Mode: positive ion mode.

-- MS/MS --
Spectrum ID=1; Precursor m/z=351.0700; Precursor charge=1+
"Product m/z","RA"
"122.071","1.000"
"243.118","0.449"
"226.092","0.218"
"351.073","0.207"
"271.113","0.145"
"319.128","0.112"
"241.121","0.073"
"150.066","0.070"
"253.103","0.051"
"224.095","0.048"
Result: Mass differences fit SO3 to 271.113. Low-mass fragments fit 122.071 C6H8N3+. Elutes at 170 s.

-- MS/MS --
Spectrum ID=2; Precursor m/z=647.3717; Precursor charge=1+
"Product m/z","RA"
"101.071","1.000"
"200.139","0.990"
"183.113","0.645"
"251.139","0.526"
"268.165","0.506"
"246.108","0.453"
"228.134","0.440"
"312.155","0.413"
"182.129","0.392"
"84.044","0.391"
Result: Low-mass fragments fit 101.071 C4H9N2O+, 84.044 C4H6NO+. Possible markers: 84.044 (glutamate or glutamine fragment). Elutes at 176 s.

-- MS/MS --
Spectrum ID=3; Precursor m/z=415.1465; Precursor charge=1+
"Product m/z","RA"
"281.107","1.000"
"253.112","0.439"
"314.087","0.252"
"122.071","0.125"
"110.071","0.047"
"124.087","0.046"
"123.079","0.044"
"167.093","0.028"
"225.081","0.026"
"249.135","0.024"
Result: Low-mass fragments fit 122.071 C6H8N3+. Tentative formulas, best first: C17H27N4O4S2+ (score 0.28, explains 97%). Elutes at 177 s.

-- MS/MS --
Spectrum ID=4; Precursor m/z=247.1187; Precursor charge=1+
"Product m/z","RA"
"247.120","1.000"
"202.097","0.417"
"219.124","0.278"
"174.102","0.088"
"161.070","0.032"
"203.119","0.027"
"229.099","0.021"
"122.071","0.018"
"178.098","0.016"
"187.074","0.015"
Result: Mass differences fit CO to 219.124, CH3NO to 202.097. Tentative formulas, best first: C12H15N4O2+ (score 0.82, explains 70%). If C12H15N4O2+: fragment formulas: 219.124 C11H15N4O+, 202.097 C11H12N3O+, 174.102 C10H12N3+, 161.070 C9H9N2O+, 122.071 C6H8N3+. Elutes at 183 s.

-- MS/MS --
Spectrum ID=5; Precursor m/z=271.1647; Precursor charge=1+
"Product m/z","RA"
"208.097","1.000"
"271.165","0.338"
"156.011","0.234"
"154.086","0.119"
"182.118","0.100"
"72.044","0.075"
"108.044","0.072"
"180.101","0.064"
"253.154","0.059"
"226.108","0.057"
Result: Tentative composition C13H23N2O4+. A better scan would help confirm this. Elutes at 187 s.

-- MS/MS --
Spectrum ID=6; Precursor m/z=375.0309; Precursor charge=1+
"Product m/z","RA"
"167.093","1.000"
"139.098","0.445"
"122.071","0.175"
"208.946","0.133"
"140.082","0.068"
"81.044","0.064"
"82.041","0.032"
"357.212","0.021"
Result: Tentative formulas, best first: C9H13N4NaO9P+ (score 0.63, explains 92%); C16H12ClN4O3S+ (score 0.11, explains 92%). Top candidate: [M+Na]+ of C9H13N4O9P. If C9H13N4NaO9P+: main product ions: 167.093 C7H11N4O+, 139.098 C6H11N4+. Elutes at 192 s.

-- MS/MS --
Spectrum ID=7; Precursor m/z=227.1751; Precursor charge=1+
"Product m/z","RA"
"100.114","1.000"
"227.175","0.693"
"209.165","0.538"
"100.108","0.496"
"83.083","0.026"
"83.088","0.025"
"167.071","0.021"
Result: Mass differences fit H2O to 209.165. Ion formula C12H23N2O2+; adduct and structure open. A better scan would help confirm this. Some main peaks are unassigned, so the spectrum may be mixed. Elutes at 199 s.

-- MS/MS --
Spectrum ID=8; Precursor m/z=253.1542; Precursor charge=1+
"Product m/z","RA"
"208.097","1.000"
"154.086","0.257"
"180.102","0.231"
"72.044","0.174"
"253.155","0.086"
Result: Mass differences fit C2H7N to 208.097. Fragments: 208.097 C11H14NO3+, 180.102 C10H14NO2+, 154.086 C8H12NO2+, 72.044 C3H6NO+. Ion C13H21N2O3+, likely [M+H]+ of C13H20N2O3; structure open. Elutes at 213 s.
Ranked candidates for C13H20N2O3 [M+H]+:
  COc1ccc(OC(=O)N(C)C)c(CN(C)C)c1 (6%)
  COc1ccc(CN(C)C)c(OC(=O)N(C)C)c1 (4%)
  other (90%)

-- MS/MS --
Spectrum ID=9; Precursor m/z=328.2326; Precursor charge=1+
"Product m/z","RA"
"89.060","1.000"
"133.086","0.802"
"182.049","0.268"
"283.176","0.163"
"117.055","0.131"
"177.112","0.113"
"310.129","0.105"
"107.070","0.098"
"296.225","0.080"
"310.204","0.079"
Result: Assigned ions: 133.086 C6H13O3+, 117.055 C5H9O3+, 89.060 C4H9O2+. Ion C14H34NO7+, likely [M+NH4]+ of C14H30O7; structure open. Elutes at 223 s.
Ranked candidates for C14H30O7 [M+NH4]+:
  CCOCCOCCOCCOCCOCCOCCO (14%)
  CCC(O)COCCOCCOCCOCCOCCO (4%)
  other (82%)

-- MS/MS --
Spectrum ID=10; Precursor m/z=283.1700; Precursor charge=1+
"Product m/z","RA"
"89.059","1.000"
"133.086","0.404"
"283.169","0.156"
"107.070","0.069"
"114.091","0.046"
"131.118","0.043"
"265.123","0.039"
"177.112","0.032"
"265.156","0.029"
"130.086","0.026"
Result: Low-mass fragments fit 133.086 C6H13O3+, 107.070 C4H11O3+, 89.059 C4H9O2+. Possible markers: 133.086 (polyethylene glycol unit), 89.059 (polyethylene glycol unit). Elutes at 224 s.

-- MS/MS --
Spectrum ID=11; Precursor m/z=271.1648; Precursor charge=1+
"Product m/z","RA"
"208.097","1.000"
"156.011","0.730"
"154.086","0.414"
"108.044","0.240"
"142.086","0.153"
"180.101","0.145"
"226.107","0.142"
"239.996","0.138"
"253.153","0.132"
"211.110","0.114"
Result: Mass differences fit H2O to 253.153, C2H7N to 226.107, C3H9NO2 to 180.101. Main product ions: 208.097 C11H14NO3+, 154.086 C8H12NO2+. Tentative composition C13H23N2O4+. Elutes at 226 s.

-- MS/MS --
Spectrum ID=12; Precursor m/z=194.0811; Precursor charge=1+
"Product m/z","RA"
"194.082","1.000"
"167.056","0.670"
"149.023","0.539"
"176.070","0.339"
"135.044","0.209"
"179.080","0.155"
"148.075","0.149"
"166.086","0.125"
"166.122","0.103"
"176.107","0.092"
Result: Mass differences fit H2O to 176.070, CO to 166.086, C2H7N to 149.023, CH2O2 to 148.075. Ion C10H12NO3+, likely [M+H]+ of C10H11NO3; structure open. Elutes at 229 s.

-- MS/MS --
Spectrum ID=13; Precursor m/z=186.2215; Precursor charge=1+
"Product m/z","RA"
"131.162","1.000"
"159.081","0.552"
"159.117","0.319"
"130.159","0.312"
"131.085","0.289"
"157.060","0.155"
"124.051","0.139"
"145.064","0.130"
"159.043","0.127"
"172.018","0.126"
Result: Mass differences fit C4H8 to 130.159. Ion formula C12H28N+; adduct and structure open. A better scan would help confirm this. Some main peaks are unassigned, so the spectrum may be mixed. Elutes at 235 s.

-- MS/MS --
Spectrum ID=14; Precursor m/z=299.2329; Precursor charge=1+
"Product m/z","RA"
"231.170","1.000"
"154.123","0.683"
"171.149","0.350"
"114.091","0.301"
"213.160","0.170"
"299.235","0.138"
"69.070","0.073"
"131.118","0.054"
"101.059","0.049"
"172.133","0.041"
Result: Mass differences fit C5H8 to 231.170. Fragments: 231.170 C11H23N2O3+, 213.160 C11H21N2O2+, 171.149 C9H19N2O+, 154.123 C9H16NO+, 114.091 C6H12NO+, 69.070 C5H9+. Ion C16H31N2O3+, likely [M+H]+ of C16H30N2O3; structure open. Elutes at 236 s.

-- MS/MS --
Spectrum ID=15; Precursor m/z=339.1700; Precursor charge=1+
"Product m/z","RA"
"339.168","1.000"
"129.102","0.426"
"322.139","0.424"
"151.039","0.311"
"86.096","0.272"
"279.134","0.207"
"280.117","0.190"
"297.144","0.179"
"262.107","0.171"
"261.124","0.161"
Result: Mass differences fit C6H6 to 261.124. Low-mass fragments fit 129.102 C6H13N2O+, 86.096 C5H12N+. Possible markers: 86.096 (leucine or isoleucine immonium). Elutes at 237 s.

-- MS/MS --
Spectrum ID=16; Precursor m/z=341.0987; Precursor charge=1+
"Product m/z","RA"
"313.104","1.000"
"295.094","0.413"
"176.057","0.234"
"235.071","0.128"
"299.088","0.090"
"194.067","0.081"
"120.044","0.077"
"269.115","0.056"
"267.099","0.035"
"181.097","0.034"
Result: Mass differences fit CO to 313.104, CH2O2 to 295.094. Assigned ions: 313.104 C14H13N6O3+, 299.088 C13H11N6O3+, 295.094 C14H11N6O2+, 235.071 C11H11N2O4+, 194.067 C7H8N5O2+, 176.057 C7H6N5O+. [M+H]+ of C15H12N6O4; best candidate, uncertain: Nc1nc2ncc(CN(C=O)c3ccc(C(=O)O)cc3)nc2c(=O)[nH]1. Elutes at 244 s.
Ranked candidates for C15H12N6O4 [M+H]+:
  Nc1nc2ncc(CN(C=O)c3ccc(C(=O)O)cc3)nc2c(=O)[nH]1 (54%)
  Nc1nc2ncc(CNc3ccc(C(=O)C(=O)O)cc3)nc2c(=O)[nH]1 (5%)
  other (41%)

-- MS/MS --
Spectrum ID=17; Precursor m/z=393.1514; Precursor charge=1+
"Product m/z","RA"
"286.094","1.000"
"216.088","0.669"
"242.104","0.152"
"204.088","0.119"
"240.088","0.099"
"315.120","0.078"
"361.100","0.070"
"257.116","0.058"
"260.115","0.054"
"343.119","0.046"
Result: Assigned ions: 286.094 C13H12N5O3+, 242.104 C12H12N5O+, 216.088 C10H10N5O+, 204.088 C9H10N5O+. Tentative composition C16H21N6O6+. Elutes at 245 s.
Ranked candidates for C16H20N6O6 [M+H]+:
  COC(=O)NC(C(=O)OC)C(O)Cc1c(C)nc2n(C)c3nc[nH]c3c(=O)n12 (25%)
  COC(Cc1c(C)nc2n(C)c3nc[nH]c3c(=O)n12)C(NC(=O)CO)C(=O)O (in silico) (3%)
  other (72%)

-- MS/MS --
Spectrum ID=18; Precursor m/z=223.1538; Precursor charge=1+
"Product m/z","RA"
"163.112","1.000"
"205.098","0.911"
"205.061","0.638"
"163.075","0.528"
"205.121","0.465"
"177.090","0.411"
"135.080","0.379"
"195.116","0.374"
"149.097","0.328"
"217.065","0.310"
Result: Unknown. Elutes at 250 s.

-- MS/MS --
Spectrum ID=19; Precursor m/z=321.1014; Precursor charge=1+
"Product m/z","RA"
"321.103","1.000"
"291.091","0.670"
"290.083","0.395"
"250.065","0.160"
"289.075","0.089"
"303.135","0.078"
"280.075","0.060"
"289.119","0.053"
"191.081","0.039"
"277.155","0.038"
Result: Mass differences fit CH2O to 291.091, CH4O to 289.075. Tentative formulas, best first: C14H17N4O3S+ (score 0.74, explains 58%). Top candidate: [M+H]+ of C14H16N4O3S. If C14H17N4O3S+: peaks explained: 291.091 C13H15N4O2S+, 250.065 C11H12N3O2S+. Elutes at 253 s.

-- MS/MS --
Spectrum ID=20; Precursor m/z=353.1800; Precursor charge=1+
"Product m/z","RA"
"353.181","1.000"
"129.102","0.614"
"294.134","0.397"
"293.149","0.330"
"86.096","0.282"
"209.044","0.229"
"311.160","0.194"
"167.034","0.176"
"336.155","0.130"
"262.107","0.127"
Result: Low-mass fragments fit 129.102 C6H13N2O+, 86.096 C5H12N+. Possible markers: 86.096 (leucine or isoleucine immonium). Elutes at 254 s.

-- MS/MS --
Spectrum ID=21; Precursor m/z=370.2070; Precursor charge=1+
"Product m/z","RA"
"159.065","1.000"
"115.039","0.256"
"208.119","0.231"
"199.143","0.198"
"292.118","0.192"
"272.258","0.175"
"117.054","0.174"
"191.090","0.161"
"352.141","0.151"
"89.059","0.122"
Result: Low-mass fragments fit 159.065 C7H11O4+, 117.054 C5H9O3+, 115.039 C5H7O3+. Tentative formulas, best first: C15H32NO9+ (score 0.18, explains 36%). Elutes at 255 s.

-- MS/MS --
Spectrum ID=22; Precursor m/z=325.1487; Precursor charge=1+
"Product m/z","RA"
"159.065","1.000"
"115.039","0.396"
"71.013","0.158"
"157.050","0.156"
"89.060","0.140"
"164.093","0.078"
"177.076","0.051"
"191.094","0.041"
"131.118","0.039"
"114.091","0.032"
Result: Main product ions: 159.065 C7H11O4+, 157.050 C7H9O4+, 115.039 C5H7O3+, 71.013 C3H3O2+. Ion C13H25O9+, likely [M+H]+ of C13H24O9; structure open. Elutes at 260 s.

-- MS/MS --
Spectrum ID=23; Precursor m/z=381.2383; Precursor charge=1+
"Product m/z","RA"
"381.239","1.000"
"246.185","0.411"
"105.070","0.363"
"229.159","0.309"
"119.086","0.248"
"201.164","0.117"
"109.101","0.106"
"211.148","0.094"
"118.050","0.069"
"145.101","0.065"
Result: Tentative formulas, best first: C20H33N2O5+ (score 0.68, explains 84%). Top candidate: [M+H]+ of C20H32N2O5. If C20H33N2O5+: fragments: 246.185 C16H24NO+, 229.159 C16H21O+, 119.086 C9H11+, 105.070 C8H9+. Elutes at 261 s.

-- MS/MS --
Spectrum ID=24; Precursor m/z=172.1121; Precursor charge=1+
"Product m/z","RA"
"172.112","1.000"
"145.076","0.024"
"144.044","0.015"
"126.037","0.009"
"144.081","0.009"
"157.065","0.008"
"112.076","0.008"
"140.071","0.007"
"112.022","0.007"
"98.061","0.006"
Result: Mass differences fit C2H4 to 144.081. Ion formula C12H14N+; adduct and structure open. A better scan would help confirm this. Elutes at 262 s.

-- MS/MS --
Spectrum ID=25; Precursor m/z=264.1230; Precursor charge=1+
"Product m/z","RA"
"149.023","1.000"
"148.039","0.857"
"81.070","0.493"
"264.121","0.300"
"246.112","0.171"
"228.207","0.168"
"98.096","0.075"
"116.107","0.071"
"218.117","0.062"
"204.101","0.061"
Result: Mass differences fit H2O to 246.112. [M+H]+ of C14H17NO4; best candidate, uncertain: 2-[(4-hydroxycyclohexyl)carbamoyl]benzoic acid, O=C(O)c1ccccc1C(=O)NC1CCC(O)CC1. Likely class: Benzene and substituted derivatives. Elutes at 264 s.
Ranked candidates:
  2-[(4-hydroxycyclohexyl)carbamoyl]benzoic acid, O=C(O)c1ccccc1C(=O)NC1CCC(O)CC1 as [M+H]+ (63%)
  Phthalofyne, C#CC(C)(CC)OC(=O)c1ccccc1C(=O)O as [M+NH4]+ (4%)
  other (33%)

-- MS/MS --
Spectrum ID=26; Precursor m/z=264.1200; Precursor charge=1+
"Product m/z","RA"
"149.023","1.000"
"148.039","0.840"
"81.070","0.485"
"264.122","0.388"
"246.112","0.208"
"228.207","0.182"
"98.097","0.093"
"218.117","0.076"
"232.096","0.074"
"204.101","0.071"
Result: Assigned ions: 149.023 C8H5O3+, 148.039 C8H6NO2+, 81.070 C6H9+. Tentative composition C14H18NO4+. Elutes at 265 s.

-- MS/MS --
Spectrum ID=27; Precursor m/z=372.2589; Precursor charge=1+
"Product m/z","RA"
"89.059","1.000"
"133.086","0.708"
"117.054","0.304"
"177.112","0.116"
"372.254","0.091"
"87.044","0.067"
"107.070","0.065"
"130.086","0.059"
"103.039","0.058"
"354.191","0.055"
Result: Fragment formulas: 133.086 C6H13O3+, 89.059 C4H9O2+. Ion C16H38NO8+, likely [M+NH4]+ of C16H34O8; structure open. Elutes at 269 s.

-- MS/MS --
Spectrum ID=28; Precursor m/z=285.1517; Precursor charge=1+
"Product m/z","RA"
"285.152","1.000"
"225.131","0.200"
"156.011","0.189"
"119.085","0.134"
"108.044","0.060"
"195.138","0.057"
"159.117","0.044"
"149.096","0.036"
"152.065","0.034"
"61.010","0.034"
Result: Mass differences fit C2H4O2 to 225.131. Tentative composition C15H25O3S+. A better scan would help confirm this. Elutes at 275 s.

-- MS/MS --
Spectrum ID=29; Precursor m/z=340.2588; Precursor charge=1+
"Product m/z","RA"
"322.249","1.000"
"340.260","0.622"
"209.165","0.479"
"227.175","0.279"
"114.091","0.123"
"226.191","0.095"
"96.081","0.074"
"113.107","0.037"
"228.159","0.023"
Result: Mass differences fit H2O to 322.249. Main product ions: 322.249 C18H32N3O2+, 209.165 C12H21N2O+. [M+H]+ of C18H33N3O3, probably O=C1CCCCCNC(=O)CCCCCNC(=O)CCCCCN1. Likely class: Lactams. Elutes at 275 s.
Ranked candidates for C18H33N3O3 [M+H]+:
  O=C1CCCCCNC(=O)CCCCCNC(=O)CCCCCN1 (74%)
  other (26%)

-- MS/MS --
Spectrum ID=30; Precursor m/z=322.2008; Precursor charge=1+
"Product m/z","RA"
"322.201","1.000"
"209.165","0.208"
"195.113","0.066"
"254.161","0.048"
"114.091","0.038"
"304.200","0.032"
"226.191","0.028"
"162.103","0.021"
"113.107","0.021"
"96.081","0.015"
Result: Low-mass fragments fit 162.103 C9H12N3+, 114.091 C6H12NO+, 113.107 C6H13N2+. Elutes at 276 s.

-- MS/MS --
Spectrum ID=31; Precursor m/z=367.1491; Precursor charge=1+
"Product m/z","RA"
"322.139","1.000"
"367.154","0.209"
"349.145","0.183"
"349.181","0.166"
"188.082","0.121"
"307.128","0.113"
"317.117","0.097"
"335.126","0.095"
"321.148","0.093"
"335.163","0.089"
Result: Mass differences fit C2H4O2 to 307.128. Tentative composition C17H23N2O7+. This spectrum alone may not be enough to confirm it. Elutes at 278 s.

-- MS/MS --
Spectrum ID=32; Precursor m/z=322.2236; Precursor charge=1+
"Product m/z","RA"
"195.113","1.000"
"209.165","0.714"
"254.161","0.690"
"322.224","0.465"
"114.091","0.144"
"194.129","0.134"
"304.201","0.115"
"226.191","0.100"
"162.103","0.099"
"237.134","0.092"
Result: Mass differences fit C5H8 to 254.161. Main product ions: 254.161 C11H20N5O2+, 209.165 C12H21N2O+, 195.113 C10H15N2O2+, 114.091 C6H12NO+. Tentative composition C16H28N5O2+. Elutes at 284 s.

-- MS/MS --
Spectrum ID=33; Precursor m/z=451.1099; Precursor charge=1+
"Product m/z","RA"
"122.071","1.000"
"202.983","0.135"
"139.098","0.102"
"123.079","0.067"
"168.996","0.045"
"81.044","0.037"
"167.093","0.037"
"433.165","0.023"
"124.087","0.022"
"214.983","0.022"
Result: Low-mass fragments fit 139.098 C6H11N4+, 122.071 C6H8N3+. Tentative formulas, best first: C19H23N4O5S2+ (score 0.33, explains 85%). Elutes at 287 s.

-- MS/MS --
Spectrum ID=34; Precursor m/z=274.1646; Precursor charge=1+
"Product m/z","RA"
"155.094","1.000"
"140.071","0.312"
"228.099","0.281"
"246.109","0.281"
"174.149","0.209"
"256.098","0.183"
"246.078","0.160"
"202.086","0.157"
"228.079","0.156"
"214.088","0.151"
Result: Low-mass fragments fit 174.149 C9H20NO2+, 140.071 C7H10NO2+. Tentative formulas, best first: C13H24NO5+ (score 0.20, explains 42%). Elutes at 289 s.

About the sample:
Source given for the study: environmental samples
Mass spectrometer: Q Exactive
Preparation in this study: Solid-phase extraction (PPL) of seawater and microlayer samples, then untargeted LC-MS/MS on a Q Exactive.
Extract: solid-phase extraction (PPL)
Setting: seaspray mesocosm
Material: total organic matter
Dataset: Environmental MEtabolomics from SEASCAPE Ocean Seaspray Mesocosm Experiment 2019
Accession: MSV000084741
